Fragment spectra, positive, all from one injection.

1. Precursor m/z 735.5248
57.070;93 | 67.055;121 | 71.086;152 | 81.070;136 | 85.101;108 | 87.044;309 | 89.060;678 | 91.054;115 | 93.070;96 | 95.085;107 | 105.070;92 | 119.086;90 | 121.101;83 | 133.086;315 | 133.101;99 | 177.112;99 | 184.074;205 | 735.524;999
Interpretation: Formula candidates: C39H75O12+ (score 0.54, explains 100%). If right, neutral C39H74O12, [M+H]+. Assuming C39H75O12+: peaks explained: 177.112 C8H17O4+, 121.101 C9H13+, 119.086 C9H11+, 105.070 C8H9+, 95.085 C7H11+, 93.070 C7H9+, 91.054 C7H7+, 89.060 C4H9O2+, 87.044 C4H7O2+, 85.101 C6H13+, 81.070 C6H9+, 71.086 C5H11+, 67.055 C5H7+, 57.070 C4H9+. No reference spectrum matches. Observed at 7.4 min.

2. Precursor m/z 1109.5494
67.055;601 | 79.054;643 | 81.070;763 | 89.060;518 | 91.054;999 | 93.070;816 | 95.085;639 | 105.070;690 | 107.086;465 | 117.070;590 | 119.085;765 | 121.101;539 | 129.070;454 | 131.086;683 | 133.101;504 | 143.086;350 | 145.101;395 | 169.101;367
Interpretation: Small ions: 169.101 C13H13+, 145.101 C11H13+, 143.086 C11H11+, 131.086 C10H11+, 129.070 C10H9+, 121.101 C9H13+, 119.085 C9H11+, 117.070 C9H9+, 107.086 C8H11+, 105.070 C8H9+, 95.085 C7H11+, 93.070 C7H9+, 91.054 C7H7+, 89.060 C4H9O2+, 81.070 C6H9+, 79.054 C6H7+, 67.055 C5H7+. Commonly read as 91.054 (benzyl or tropylium), 89.060 (polyethylene glycol unit), though other structures fit. Formula: undetermined. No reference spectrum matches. Observed at 7.4 min.

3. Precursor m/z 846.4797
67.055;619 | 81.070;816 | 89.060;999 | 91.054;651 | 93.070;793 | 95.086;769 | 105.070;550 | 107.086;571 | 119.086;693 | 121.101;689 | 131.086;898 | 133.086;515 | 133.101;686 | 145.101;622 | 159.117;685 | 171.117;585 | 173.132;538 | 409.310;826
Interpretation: Small ions: 173.132 C13H17+, 171.117 C13H15+, 159.117 C12H15+, 145.101 C11H13+, 131.086 C10H11+, 121.101 C9H13+, 119.086 C9H11+, 107.086 C8H11+, 105.070 C8H9+, 95.086 C7H11+, 93.070 C7H9+, 91.054 C7H7+, 89.060 C4H9O2+, 81.070 C6H9+, 67.055 C5H7+. Commonly read as 91.054 (benzyl or tropylium), 89.060 (polyethylene glycol unit), though other structures fit. Formula: undetermined. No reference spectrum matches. Observed at 7.4 min.

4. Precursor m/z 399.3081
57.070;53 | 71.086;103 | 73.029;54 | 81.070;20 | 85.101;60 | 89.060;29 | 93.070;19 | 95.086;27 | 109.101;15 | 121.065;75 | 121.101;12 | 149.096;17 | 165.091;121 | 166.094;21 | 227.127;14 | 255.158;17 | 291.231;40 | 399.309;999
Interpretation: Likely formula C21H44O5 ([M+Na]+, ion C21H44NaO5+). Another ion of the same compound would help confirm this. (p = 0.84). Observed at 7.4 min.
Peak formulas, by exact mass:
- 57.070 C4H9+
- 71.086 C5H11+
- 73.029 C3H5O2+
- 81.070 C6H9+
- 85.101 C6H13+
- 93.070 C7H9+
- 95.086 C7H11+
- 109.101 C8H13+
- 121.065 C8H9O+
- 121.101 C9H13+
- 149.096 C10H13O+
- 399.309 C21H44NaO5+ precursor

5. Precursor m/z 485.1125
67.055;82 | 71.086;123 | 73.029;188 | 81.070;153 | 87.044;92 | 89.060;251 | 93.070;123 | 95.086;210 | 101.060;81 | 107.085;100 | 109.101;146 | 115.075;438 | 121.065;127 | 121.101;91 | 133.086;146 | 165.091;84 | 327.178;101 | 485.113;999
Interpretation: Ion formula probably C23H21F3N2NaO3S+. Another ion of the same compound would help confirm this. (p = 0.71). Observed at 7.4 min.
Peak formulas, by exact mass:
- 67.055 C5H7+
- 71.086 C5H11+
- 73.029 C3H5O2+
- 81.070 C6H9+
- 87.044 C4H7O2+
- 93.070 C7H9+
- 95.086 C7H11+
- 101.060 C5H9O2+
- 107.085 C8H11+
- 109.101 C8H13+
- 115.075 C6H11O2+
- 121.101 C9H13+
- 485.113 C23H21F3N2NaO3S+ precursor

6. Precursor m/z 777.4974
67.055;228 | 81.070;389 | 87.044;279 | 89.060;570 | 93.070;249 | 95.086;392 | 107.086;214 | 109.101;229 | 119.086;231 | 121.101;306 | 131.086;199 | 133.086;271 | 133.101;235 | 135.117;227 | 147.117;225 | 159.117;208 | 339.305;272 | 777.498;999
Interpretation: Tentatively CCCCCCCC(=O)OCCOCCOCCOCCOCCOCCOCCOCCOCCOCCOCCOC(=O)CCCCCCC or a related isomer (C38H74O14, [M+Na]+). Another ion of the same compound would help confirm this. (p = 0.51). Observed at 7.4 min.
Peak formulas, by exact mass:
- 67.055 C5H7+
- 81.070 C6H9+
- 87.044 C4H7O2+
- 89.060 C4H9O2+
- 93.070 C7H9+
- 95.086 C7H11+
- 107.086 C8H11+
- 109.101 C8H13+
- 119.086 C9H11+
- 121.101 C9H13+
- 131.086 C10H11+
- 135.117 C10H15+
- 147.117 C11H15+
- 159.117 C12H15+
- 339.305 C25H39+
- 777.498 C38H74NaO14+ precursor

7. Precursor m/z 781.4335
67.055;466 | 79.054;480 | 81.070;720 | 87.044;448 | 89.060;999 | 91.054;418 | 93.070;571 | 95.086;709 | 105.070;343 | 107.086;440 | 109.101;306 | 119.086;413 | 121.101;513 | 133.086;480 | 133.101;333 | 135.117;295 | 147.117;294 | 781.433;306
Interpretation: Small ions: 147.117 C11H15+, 135.117 C10H15+, 121.101 C9H13+, 119.086 C9H11+, 109.101 C8H13+, 107.086 C8H11+, 105.070 C8H9+, 95.086 C7H11+, 93.070 C7H9+, 91.054 C7H7+, 89.060 C4H9O2+, 87.044 C4H7O2+, 81.070 C6H9+, 79.054 C6H7+, 67.055 C5H7+. Commonly read as 91.054 (benzyl or tropylium), 89.060 (polyethylene glycol unit), though other structures fit. Formula: undetermined. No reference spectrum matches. Observed at 7.4 min.

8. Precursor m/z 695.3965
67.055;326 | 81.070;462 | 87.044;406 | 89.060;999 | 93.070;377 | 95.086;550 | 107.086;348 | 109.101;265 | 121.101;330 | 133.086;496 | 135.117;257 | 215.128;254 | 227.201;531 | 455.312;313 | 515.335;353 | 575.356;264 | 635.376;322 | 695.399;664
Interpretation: Mass differences fit C2H4O2 to 635.376, C6H12O6 to 515.335. Small ions: 135.117 C10H15+, 121.101 C9H13+, 109.101 C8H13+, 107.086 C8H11+, 95.086 C7H11+, 93.070 C7H9+, 89.060 C4H9O2+, 87.044 C4H7O2+, 81.070 C6H9+, 67.055 C5H7+. Commonly read as 89.060 (polyethylene glycol unit), though other structures fit. Formula candidates: C32H59N2O14+ (score 0.26, explains 100%). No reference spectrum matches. Observed at 7.4 min.

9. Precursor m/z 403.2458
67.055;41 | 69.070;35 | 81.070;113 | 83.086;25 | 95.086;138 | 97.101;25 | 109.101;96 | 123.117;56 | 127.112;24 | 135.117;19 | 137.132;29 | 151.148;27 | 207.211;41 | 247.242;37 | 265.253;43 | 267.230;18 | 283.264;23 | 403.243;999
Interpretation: Small ions: 151.148 C11H19+, 137.132 C10H17+, 135.117 C10H15+, 127.112 C8H15O+, 123.117 C9H15+, 109.101 C8H13+, 97.101 C7H13+, 95.086 C7H11+, 83.086 C6H11+, 81.070 C6H9+, 69.070 C5H9+, 67.055 C5H7+. Formula candidates: C24H35O5+ (score 0.22, explains 93%). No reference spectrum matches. Observed at 7.4 min.

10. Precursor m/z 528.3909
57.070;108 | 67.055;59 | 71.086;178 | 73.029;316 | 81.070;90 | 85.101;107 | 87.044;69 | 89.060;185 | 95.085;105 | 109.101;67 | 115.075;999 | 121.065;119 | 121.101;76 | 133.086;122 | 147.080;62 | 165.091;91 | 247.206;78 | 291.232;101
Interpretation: Tentatively C=COCCOCCOCCOCCOCCOCCOc1ccc(CCCCCCCCC)cc1 or a related isomer (C29H50O7, [M+NH4]+). (p = 0.51). Observed at 7.4 min.
Peak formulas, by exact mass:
- 57.070 C4H9+
- 67.055 C5H7+
- 71.086 C5H11+
- 73.029 C3H5O2+
- 81.070 C6H9+
- 85.101 C6H13+
- 87.044 C4H7O2+
- 95.085 C7H11+
- 109.101 C8H13+
- 115.075 C6H11O2+
- 121.065 C8H9O+
- 121.101 C9H13+
- 147.080 C10H11O+
- 165.091 C10H13O2+
- 247.206 C17H27O+
- 291.232 C19H31O2+
Possible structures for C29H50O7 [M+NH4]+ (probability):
- 0.30 CCCCCCCCCc1ccc(OCCOCCOCCOCCOCCOC(=O)CCC)cc1
- 0.16 C=COCCOCCOCCOCCOCCOCCOc1ccc(CCCCCCCCC)cc1
- 0.54 not listed

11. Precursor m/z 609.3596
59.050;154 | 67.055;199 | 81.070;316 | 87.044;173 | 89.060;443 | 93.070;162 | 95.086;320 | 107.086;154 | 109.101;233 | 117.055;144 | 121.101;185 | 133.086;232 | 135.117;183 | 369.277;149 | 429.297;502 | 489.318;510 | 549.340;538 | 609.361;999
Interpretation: Mass differences fit C2H4O2 to 549.340, C6H12O6 to 429.297. Small ions: 135.117 C10H15+, 121.101 C9H13+, 117.055 C5H9O3+, 109.101 C8H13+, 107.086 C8H11+, 95.086 C7H11+, 93.070 C7H9+, 89.060 C4H9O2+, 87.044 C4H7O2+, 81.070 C6H9+, 67.055 C5H7+, 59.050 C3H7O+. Commonly read as 89.060 (polyethylene glycol unit), though other structures fit. Formula candidates: C31H54NaO10+ (score 0.19, explains 100%). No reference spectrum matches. Observed at 7.4 min.

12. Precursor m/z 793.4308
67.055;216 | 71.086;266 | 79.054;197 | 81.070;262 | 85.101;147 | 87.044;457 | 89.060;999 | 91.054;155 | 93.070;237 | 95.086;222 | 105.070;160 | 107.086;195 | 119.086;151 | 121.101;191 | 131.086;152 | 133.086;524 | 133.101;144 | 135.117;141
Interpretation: Small ions: 135.117 C10H15+, 131.086 C10H11+, 121.101 C9H13+, 119.086 C9H11+, 107.086 C8H11+, 105.070 C8H9+, 95.086 C7H11+, 93.070 C7H9+, 91.054 C7H7+, 89.060 C4H9O2+, 87.044 C4H7O2+, 85.101 C6H13+, 81.070 C6H9+, 79.054 C6H7+, 71.086 C5H11+, 67.055 C5H7+. Commonly read as 91.054 (benzyl or tropylium), 89.060 (polyethylene glycol unit), though other structures fit. Formula: undetermined. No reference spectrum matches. Observed at 7.5 min.

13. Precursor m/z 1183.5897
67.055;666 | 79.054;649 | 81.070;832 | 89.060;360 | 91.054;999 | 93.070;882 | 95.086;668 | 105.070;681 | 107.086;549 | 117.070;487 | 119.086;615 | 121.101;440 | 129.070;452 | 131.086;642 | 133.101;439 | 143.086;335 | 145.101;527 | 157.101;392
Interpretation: Small ions: 157.101 C12H13+, 145.101 C11H13+, 143.086 C11H11+, 131.086 C10H11+, 129.070 C10H9+, 121.101 C9H13+, 119.086 C9H11+, 117.070 C9H9+, 107.086 C8H11+, 105.070 C8H9+, 95.086 C7H11+, 93.070 C7H9+, 91.054 C7H7+, 89.060 C4H9O2+, 81.070 C6H9+, 79.054 C6H7+, 67.055 C5H7+. Commonly read as 91.054 (benzyl or tropylium), 89.060 (polyethylene glycol unit), though other structures fit. Formula: undetermined. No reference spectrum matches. Observed at 7.5 min.

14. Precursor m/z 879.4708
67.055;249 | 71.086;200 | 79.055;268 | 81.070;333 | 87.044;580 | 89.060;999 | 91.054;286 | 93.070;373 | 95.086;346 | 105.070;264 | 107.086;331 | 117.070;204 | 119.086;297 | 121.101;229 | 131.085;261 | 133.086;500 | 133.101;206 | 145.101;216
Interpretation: Small ions: 145.101 C11H13+, 131.085 C10H11+, 121.101 C9H13+, 119.086 C9H11+, 117.070 C9H9+, 107.086 C8H11+, 105.070 C8H9+, 95.086 C7H11+, 93.070 C7H9+, 91.054 C7H7+, 89.060 C4H9O2+, 87.044 C4H7O2+, 81.070 C6H9+, 79.055 C6H7+, 71.086 C5H11+, 67.055 C5H7+. Commonly read as 91.054 (benzyl or tropylium), 89.060 (polyethylene glycol unit), though other structures fit. Formula: undetermined. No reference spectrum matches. Observed at 7.5 min.

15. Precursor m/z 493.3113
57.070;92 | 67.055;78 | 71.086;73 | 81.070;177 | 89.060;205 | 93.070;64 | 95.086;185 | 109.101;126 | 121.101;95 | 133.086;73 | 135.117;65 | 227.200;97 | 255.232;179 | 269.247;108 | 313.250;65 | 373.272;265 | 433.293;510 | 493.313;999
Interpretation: Likely formula C26H46O7 ([M+Na]+, ion C26H46NaO7+). (p = 0.81). Observed at 7.5 min.
Peak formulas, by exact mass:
- 57.070 C4H9+
- 67.055 C5H7+
- 71.086 C5H11+
- 81.070 C6H9+
- 93.070 C7H9+
- 95.086 C7H11+
- 109.101 C8H13+
- 121.101 C9H13+
- 135.117 C10H15+
- 227.200 C14H27O2+
- 255.232 C16H31O2+
- 269.247 C17H33O2+
- 313.250 C20H34NaO+
- 433.293 C24H42NaO5+ loss of C2H4O2
- 493.313 C26H46NaO7+ precursor

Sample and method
Organism or sample type: Homo sapiens
Acquired on: Q Exactive
Study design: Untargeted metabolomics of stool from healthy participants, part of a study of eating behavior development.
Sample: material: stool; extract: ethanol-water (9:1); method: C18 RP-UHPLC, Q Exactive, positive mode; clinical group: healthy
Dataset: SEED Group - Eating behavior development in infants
Keywords: Metabolomics
Accession: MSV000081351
